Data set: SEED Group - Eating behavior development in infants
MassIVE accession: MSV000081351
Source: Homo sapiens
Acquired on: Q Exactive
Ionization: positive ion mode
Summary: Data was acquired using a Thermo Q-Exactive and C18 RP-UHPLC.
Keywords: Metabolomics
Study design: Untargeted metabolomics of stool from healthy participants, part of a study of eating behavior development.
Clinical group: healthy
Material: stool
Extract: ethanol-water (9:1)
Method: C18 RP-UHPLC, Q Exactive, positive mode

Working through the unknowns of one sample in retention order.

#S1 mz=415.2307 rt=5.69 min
strong (>30%): 415.229 [C21H35O8+ (precursor)] 175.148 [C13H19+] 133.101 119.085 [C9H11+] 85.028 [C4H5O2+]
medium (5-30%): 176.151 147.117 [C11H15+] 109.101 [C8H13+] 107.085 [C8H11+] 105.070 [C8H9+] 95.085 [C7H11+] 93.070 [C7H9+] 91.054 [C7H7+] 89.060 [C4H9O2+] 81.070 [C6H9+] 69.070 [C5H9+] 67.054 [C5H7+]
weak (<5%): 121.101 120.089 83.086 79.054 [C6H7+] 60.081 55.055 [C4H7+]
-> Likely formula C21H34O8 ([M+H]+, ion C21H35O8+).
Chance of each structure for C21H34O8 [M+H]+: CC(=O)OC(C)C=CC1=C(C)CC(OC2OC(CO)C(O)C(O)C2O)CC1(C)C (in silico), p=0.11; something else, p=0.89

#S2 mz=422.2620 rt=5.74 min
strong (>30%): 422.263 [C20H37N3NaO5+ (precursor)] 405.236 [C20H34N2NaO5+ (NH3 lost)] 155.043 [C4H8N2NaO3+]
medium (5-30%): 363.215 [C19H32NaO5+ (CH5N3 lost)] 333.251 [C18H34N2NaO2+ (C2H3NO3 lost)] 308.219 227.200 [C14H27O2+ (C6H10N3NaO3 lost)] 138.016 [C4H5NNaO3+] 121.101 [C9H13+] 119.086 [C9H11+] 109.101 [C8H13+] 107.085 [C8H11+] 105.070 [C8H9+] 95.086 [C7H11+] 93.070 [C7H9+] 88.039 [C3H6NO2+] 81.070 [C6H9+] 79.054 [C6H7+] 69.070 [C5H9+] 67.055 [C5H7+]
weak (<5%): 406.239 163.149 [C12H19+] 161.133 [C12H17+] 135.117 [C10H15+] 133.101 117.070 [C9H9+] 91.054 [C7H7+] 57.070 [C4H9+]
-> Tentatively CCCCCCCCCCCCCC(=O)NCC(=O)NC(CC(N)=O)C(=O)O or a related isomer (C20H37N3O5, [M+Na]+). Class: Carboxylic acids and derivatives.
Chance of each structure for C20H37N3O5 [M+Na]+: CCCCCCCCCCCCCC(=O)NCC(=O)NC(CC(N)=O)C(=O)O, p=0.12; something else, p=0.88

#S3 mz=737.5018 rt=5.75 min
strong (>30%): 737.502 [C36H74NaO13+ (precursor)]
medium (5-30%): 388.304 371.162 157.102 [C12H13+] 133.086 131.086 [C10H11+] 105.070 [C8H9+] 95.086 [C7H11+] 91.054 [C7H7+] 89.060 [C4H9O2+ (piece *COC(C)CO)] 87.044 [C4H7O2+] 85.029 [C4H5O2+] 81.070 [C6H9+] 79.054 [C6H7+]
weak (<5%): 447.347 227.202 183.116 [C14H15+] 177.112 [C8H17O4+] 145.102 [C11H13+] 133.101 131.070 [C6H11O3+] 119.086 [C9H11+] 117.070 [C9H9+] 107.085 [C8H11+] 93.070 [C7H9+] 81.034 [C5H5O+] 69.070 [C5H9+] 67.054 [C5H7+]
-> [M+Na]+ of C36H74O13, probably PPG (12), CC(O)COC(C)COC(C)COC(C)COC(C)COC(C)COC(C)COC(C)COC(C)COC(C)COC(C)COC(C)CO. Class: Organooxygen compounds. Another ion of the same compound would help confirm this.

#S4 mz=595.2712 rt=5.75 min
strong (>30%): 595.270 [C28H44NaO12+ (precursor)] 535.249 [C26H40NaO10+ (C2H4O2 lost)] 475.229 [C24H36NaO8+ (C4H8O4 lost)] 415.208 [C22H32NaO6+ (C6H12O6 lost)] 355.188 [C20H28NaO4+] 131.085 [C10H11+] 105.070 [C8H9+] 93.070 [C7H9+] 89.060 [C4H9O2+]
medium (5-30%): 273.184 [C18H25O2+] 188.038 173.132 [C13H17+] 159.117 [C12H15+] 146.027 145.101 [C11H13+] 133.101 133.086 121.101 [C9H13+] 119.085 [C9H11+] 117.070 [C9H9+] 107.085 [C8H11+] 95.085 [C7H11+] 91.054 [C7H7+] 87.044 [C4H7O2+] 85.028 [C4H5O2+] 81.070 [C6H9+] 79.054 [C6H7+] 67.055 [C5H7+]
-> Best ion formula, uncertain: C28H44NaO12+. Another ion of the same compound would help confirm this.

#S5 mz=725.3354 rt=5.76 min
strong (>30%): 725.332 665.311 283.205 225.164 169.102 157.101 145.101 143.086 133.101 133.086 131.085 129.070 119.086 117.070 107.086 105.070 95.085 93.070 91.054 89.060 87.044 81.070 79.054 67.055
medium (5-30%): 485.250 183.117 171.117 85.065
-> Ranked ion formulas (unconfirmed): C36H53O15+ 0.61; C29H58O18P+ 0.17. Top candidate: [M+H]+ of C36H52O15. Assuming C36H53O15+: fragments: 283.205 C20H27O+, 225.164 C17H21+, 183.117 C14H15+, 171.117 C13H15+, 169.102 C13H13+, 157.101 C12H13+, 145.101 C11H13+, 143.086 C11H11+, 131.085 C10H11+, 129.070 C10H9+, 119.086 C9H11+, 117.070 C9H9+, 107.086 C8H11+, 105.070 C8H9+, 95.085 C7H11+, 93.070 C7H9+, 91.054 C7H7+, 89.060 C4H9O2+, 87.044 C4H7O2+, 85.065 C5H9O+, 81.070 C6H9+, 79.054 C6H7+, 67.055 C5H7+. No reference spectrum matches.

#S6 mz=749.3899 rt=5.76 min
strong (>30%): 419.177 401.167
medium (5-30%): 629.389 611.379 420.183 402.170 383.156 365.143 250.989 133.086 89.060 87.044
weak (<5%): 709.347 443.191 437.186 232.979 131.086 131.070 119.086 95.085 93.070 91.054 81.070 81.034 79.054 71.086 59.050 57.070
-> By mass alone: 89.060 C4H9O2+, 87.044 C4H7O2+. No confident formula. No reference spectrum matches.

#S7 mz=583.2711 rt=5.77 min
strong (>30%): 583.271 [C27H44NaO12+ (precursor)] 523.250 [C25H40NaO10+ (C2H4O2 lost)] 463.228 [C23H36NaO8+ (C4H8O4 lost)] 403.207 [C21H32NaO6+ (C6H12O6 lost)] 343.188 [C19H28NaO4+] 201.164 [C15H21+] 159.117 [C12H15+] 145.101 [C11H13+] 131.085 [C10H11+] 119.085 [C9H11+] 117.070 [C9H9+]
medium (5-30%): 524.254 283.167 [C17H24NaO2+] 261.184 [C17H25O2+] 173.133 [C13H17+] 147.117 [C11H15+] 133.101 121.101 [C9H13+] 109.101 [C8H13+] 107.085 [C8H11+] 105.070 [C8H9+] 95.085 [C7H11+] 93.070 [C7H9+] 91.054 [C7H7+] 89.060 [C4H9O2+] 81.070 [C6H9+] 79.054 [C6H7+] 67.054 [C5H7+]
-> Likely formula C27H44O12 ([M+Na]+, ion C27H44NaO12+). Another ion of the same compound would help confirm this.

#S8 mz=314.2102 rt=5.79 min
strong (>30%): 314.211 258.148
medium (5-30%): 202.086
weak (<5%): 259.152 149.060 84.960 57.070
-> Precursor loses C4H8 to 258.148. Ranked ion formulas (unconfirmed): C20H28NO2+ 0.77. Top candidate: [M+H]+ of C20H27NO2. Assuming C20H28NO2+: assigned ions: 258.148 C16H20NO2+, 202.086 C12H12NO2+, 57.070 C4H9+. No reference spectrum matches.

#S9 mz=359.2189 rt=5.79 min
strong (>30%): 359.219 [C20H32NaO4+ (precursor)] 86.032 85.028 [C4H5O2+]
medium (5-30%): 299.211 256.263 223.169 [C14H23O2+ (C6H9NaO2 lost)] 163.148 [C12H19+ (C8H13NaO4 lost)] 121.101 [C9H13+] 109.101 [C8H13+] 107.085 [C8H11+] 95.085 [C7H11+] 87.032 81.070 [C6H9+] 60.081
weak (<5%): 226.217 219.100 205.159 187.148 177.163 135.117 98.105 97.101 [C7H13+] 93.070 [C7H9+] 84.081 83.086 69.070 [C5H9+] 61.085 55.055
-> Likely formula C20H32O4 ([M+Na]+, ion C20H32NaO4+). This scan alone may not settle the call.

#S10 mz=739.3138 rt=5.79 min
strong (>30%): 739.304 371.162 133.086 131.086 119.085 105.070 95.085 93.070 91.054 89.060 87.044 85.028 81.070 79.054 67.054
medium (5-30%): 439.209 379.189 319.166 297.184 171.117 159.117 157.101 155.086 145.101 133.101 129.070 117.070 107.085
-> Ranked ion formulas (unconfirmed): C29H56O19P+ 0.76; C34H52NaO16+ 0.22. Top candidate: [M+H]+ of C29H55O19P. Assuming C29H56O19P+: fragment formulas: 439.209 C19H36O9P+, 371.162 C18H28O6P+, 319.166 C15H28O5P+, 171.117 C13H15+, 159.117 C12H15+, 157.101 C12H13+, 155.086 C12H11+, 145.101 C11H13+, 131.086 C10H11+, 129.070 C10H9+, 119.085 C9H11+, 117.070 C9H9+, 107.085 C8H11+, 105.070 C8H9+, 95.085 C7H11+, 93.070 C7H9+, 91.054 C7H7+, 89.060 C4H9O2+, 87.044 C4H7O2+, 85.028 C4H5O2+, 81.070 C6H9+, 79.054 C6H7+, 67.054 C5H7+. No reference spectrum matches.

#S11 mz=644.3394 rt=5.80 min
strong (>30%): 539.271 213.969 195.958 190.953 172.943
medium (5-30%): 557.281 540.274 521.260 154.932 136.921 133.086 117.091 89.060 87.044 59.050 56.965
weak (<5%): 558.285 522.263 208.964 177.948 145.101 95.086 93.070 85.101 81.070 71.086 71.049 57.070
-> By mass alone: 117.091 C6H13O2+, 89.060 C4H9O2+, 87.044 C4H7O2+, 59.050 C3H7O+. No confident formula. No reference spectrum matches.

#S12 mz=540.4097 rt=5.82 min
strong (>30%): 157.122 [C9H17O2+] 57.034 [C3H5O+]
medium (5-30%): 227.201 [C14H27O2+] 117.091 [C6H13O2+] 115.075 [C6H11O2+] 101.096 [C6H13O+] 99.080 [C6H11O+] 89.060 [C4H9O2+] 81.070 [C6H9+] 59.050 [C3H7O+]
weak (<5%): 447.347 215.164 [C12H23O3+] 175.133 133.086 126.022 97.065 95.085 87.044 71.086 57.070
-> Likely formula C27H54O9 ([M+NH4]+, ion C27H58NO9+). Class: Organooxygen compounds.
Chance of each structure for C27H54O9 [M+NH4]+: C=CCOCC(C)OCC(C)OCC(C)OCC(C)OCC(C)OCC(C)OCC(C)OCC(C)O (in silico), p=0.19; C=CCOC(C)COC(C)COC(C)COC(C)COC(C)COC(C)COC(C)COC(C)CO (in silico), p=0.03; something else, p=0.78

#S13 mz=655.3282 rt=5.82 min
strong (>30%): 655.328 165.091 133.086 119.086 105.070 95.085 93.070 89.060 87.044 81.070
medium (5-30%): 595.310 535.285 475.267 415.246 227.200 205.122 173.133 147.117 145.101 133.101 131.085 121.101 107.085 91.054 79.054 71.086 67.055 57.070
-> Precursor loses C6H12O6 to 475.267. By mass alone: 173.133 C13H17+, 147.117 C11H15+, 145.101 C11H13+, 131.085 C10H11+, 121.101 C9H13+, 119.086 C9H11+, 107.085 C8H11+, 105.070 C8H9+, 95.085 C7H11+, 93.070 C7H9+, 91.054 C7H7+, 89.060 C4H9O2+, 87.044 C4H7O2+, 81.070 C6H9+, 79.054 C6H7+, 71.086 C5H11+, 67.055 C5H7+, 57.070 C4H9+. Often a marker: 91.054 (benzyl or tropylium), 89.060 (polyethylene glycol unit); isomers are possible. Ranked ion formulas (unconfirmed): C33H51O13+ 0.14. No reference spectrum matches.

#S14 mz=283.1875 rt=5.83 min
strong (>30%): 283.187 [C14H28NaO4+ (precursor)] 195.138 [C12H19O2+ (C2H9NaO2 lost)] 89.060
medium (5-30%): 149.132 [C11H17+ (C3H11NaO4 lost)] 139.086 135.117 [C10H15+ (C4H13NaO4 lost)] 133.086 123.117 [C9H15+ (C5H13NaO4 lost)] 121.101 [C9H13+ (C5H15NaO4 lost)] 109.101 [C8H13+ (C6H15NaO4 lost)] 107.085 [C8H11+ (C6H17NaO4 lost)] 95.085 [C7H11+ (C7H17NaO4 lost)] 93.070 [C7H9+ (C7H19NaO4 lost)] 85.028 [C4H5O2+ (C10H23NaO2 lost)] 83.086 [C6H11+] 81.070 [C6H9+] 71.086 [C5H11+] 69.070 [C5H9+] 67.055 [C5H7+] 60.081 57.070 [C4H9+]
weak (<5%): 177.112 151.148 [C11H19+ (C3H9NaO4 lost)] 139.075 [C8H11O2+ (C6H17NaO2 lost)] 135.080 [C9H11O+ (C5H17NaO3 lost)] 97.101 [C7H13+ (C7H15NaO4 lost)] 79.054 [C6H7+] 55.055 [C4H7+]
-> Likely formula C14H28O4 ([M+Na]+, ion C14H28NaO4+).

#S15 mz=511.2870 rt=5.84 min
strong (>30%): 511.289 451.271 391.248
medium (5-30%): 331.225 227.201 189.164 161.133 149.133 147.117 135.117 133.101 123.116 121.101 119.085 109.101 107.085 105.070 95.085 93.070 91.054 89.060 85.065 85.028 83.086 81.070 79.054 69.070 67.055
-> Precursor loses C6H12O6 to 331.225. By mass alone: 161.133 C12H17+, 149.133 C11H17+, 147.117 C11H15+, 135.117 C10H15+, 123.116 C9H15+, 121.101 C9H13+, 119.085 C9H11+, 109.101 C8H13+, 107.085 C8H11+, 105.070 C8H9+, 95.085 C7H11+, 93.070 C7H9+, 91.054 C7H7+, 89.060 C4H9O2+, 85.065 C5H9O+, 85.028 C4H5O2+, 83.086 C6H11+, 81.070 C6H9+, 79.054 C6H7+, 69.070 C5H9+, 67.055 C5H7+. Often a marker: 91.054 (benzyl or tropylium), 89.060 (polyethylene glycol unit); isomers are possible. Ranked ion formulas (unconfirmed): C27H43O9+ 0.22. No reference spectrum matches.

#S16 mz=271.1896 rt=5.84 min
strong (>30%): 109.101 [C8H13+ (C7H14O4 lost)] 95.085 [C7H11+ (C8H16O4 lost)] 81.070 [C6H9+ (C9H18O4 lost)]
medium (5-30%): 254.248 151.148 [C11H19+ (C4H8O4 lost)] 100.076 69.070 [C5H9+] 69.034 [C4H5O+] 67.054 [C5H7+]
weak (<5%): 96.089 85.028 83.086 55.055
-> Likely formula C15H26O4 ([M+H]+, ion C15H27O4+).

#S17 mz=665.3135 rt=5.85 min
strong (>30%): 665.313 [C32H50NaO13+ (precursor)] 221.033 203.022 185.012 133.086 89.060 [C4H9O2+] 87.044 [C4H7O2+]
medium (5-30%): 605.293 [C30H46NaO11+ (C2H4O2 lost)] 425.229 [C24H34NaO5+] 287.200 [C19H27O2+] 227.179 [C17H23+] 171.117 [C13H15+] 159.117 [C12H15+] 157.101 [C12H13+] 155.010 145.101 [C11H13+] 133.101 131.086 [C10H11+] 121.101 [C9H13+] 119.086 [C9H11+] 117.070 [C9H9+] 113.060 [C6H9O2+] 107.086 [C8H11+] 105.070 [C8H9+] 95.085 [C7H11+] 93.070 [C7H9+] 91.054 [C7H7+] 81.070 [C6H9+]
-> Likely formula C32H50O13 ([M+Na]+, ion C32H50NaO13+). Another ion of the same compound would help confirm this.

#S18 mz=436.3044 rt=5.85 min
strong (>30%): 436.304 [C25H42NO5+ (precursor)] 199.169 [C12H23O2+]
medium (5-30%): 377.233 [C22H33O5+ (C3H9N lost)] 377.184 375.214 317.207 317.171 178.167 177.164 [C13H21+] 175.148 [C13H19+] 147.117 [C11H15+] 145.101 [C11H13+] 135.117 [C10H15+] 133.101 131.086 [C10H11+] 121.101 [C9H13+] 119.086 [C9H11+] 109.101 [C8H13+] 107.086 [C8H11+] 105.070 [C8H9+] 95.086 [C7H11+] 93.070 [C7H9+] 91.054 [C7H7+] 85.028 [C4H5O2+] 81.070 [C6H9+] 79.054 [C6H7+] 67.055 [C5H7+] 60.081 [C3H10N+]
-> A weak lead: CAR 18:4;O, C25H41NO5, [M+H]+.

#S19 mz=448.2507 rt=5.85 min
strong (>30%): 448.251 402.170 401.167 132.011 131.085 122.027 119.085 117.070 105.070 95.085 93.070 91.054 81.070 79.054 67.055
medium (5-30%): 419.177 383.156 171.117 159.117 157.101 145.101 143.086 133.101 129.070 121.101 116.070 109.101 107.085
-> By mass alone: 171.117 C13H15+, 159.117 C12H15+, 157.101 C12H13+, 145.101 C11H13+, 143.086 C11H11+, 131.085 C10H11+, 129.070 C10H9+, 121.101 C9H13+, 119.085 C9H11+, 117.070 C9H9+, 116.070 C5H10NO2+, 109.101 C8H13+, 107.085 C8H11+, 105.070 C8H9+, 95.085 C7H11+, 93.070 C7H9+, 91.054 C7H7+, 81.070 C6H9+, 79.054 C6H7+, 67.055 C5H7+. Often a marker: 91.054 (benzyl or tropylium); isomers are possible. No confident formula. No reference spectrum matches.
